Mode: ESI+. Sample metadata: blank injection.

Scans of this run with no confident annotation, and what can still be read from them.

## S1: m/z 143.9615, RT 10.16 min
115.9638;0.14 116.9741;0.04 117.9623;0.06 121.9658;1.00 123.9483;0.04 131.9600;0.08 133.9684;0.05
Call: Reads as iron adduct ion (FeC2H4N2O2+). A better scan would help confirm this.

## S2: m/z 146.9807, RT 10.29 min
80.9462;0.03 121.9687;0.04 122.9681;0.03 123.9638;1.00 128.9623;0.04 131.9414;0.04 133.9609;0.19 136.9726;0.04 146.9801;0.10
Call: Likely inorganic or metal-containing ion.

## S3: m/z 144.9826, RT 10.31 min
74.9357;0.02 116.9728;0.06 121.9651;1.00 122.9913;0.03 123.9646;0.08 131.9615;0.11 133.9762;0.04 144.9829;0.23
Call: Likely inorganic or metal-containing ion.

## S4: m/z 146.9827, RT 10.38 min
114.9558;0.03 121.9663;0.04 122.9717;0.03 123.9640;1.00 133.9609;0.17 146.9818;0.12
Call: Likely inorganic or metal-containing ion.

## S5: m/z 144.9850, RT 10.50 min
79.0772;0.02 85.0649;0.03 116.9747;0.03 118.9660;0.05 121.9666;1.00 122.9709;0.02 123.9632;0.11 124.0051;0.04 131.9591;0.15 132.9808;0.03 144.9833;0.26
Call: Likely inorganic or metal-containing ion. A better scan would help confirm this.
